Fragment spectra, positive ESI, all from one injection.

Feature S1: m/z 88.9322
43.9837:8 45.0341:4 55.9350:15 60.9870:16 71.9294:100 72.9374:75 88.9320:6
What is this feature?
Likely inorganic or metal-containing ion.

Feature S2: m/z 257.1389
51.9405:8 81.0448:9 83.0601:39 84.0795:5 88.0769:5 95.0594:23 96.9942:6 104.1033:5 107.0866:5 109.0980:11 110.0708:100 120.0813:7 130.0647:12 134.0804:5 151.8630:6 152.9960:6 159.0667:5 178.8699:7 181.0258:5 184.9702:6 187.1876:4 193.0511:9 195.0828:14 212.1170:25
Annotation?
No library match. Candidate ion formulas, none certain: C14H17N4O+ (43% of fragment height). Precursor loses CH3NO to 212.1170. Small ions: 130.0647 C9H8N+, 110.0708 C5H8N3+, 83.0601 C4H7N2+, 81.0448 C4H5N2+. Possible markers: 110.0708 (histidine immonium).

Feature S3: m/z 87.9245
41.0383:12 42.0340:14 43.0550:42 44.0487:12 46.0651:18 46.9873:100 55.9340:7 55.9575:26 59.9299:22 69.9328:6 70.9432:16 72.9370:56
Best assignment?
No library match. Formula: undetermined. Precursor loses CO to 59.9299.

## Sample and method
Organism or sample type: Homo sapiens
Instrument: 6545 Q-TOF LC/MS
Study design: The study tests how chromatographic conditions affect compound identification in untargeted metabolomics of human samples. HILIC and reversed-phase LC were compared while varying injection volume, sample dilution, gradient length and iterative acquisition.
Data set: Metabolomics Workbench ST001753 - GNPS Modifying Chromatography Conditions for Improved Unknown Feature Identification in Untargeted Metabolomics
Tags: GNPS
MassIVE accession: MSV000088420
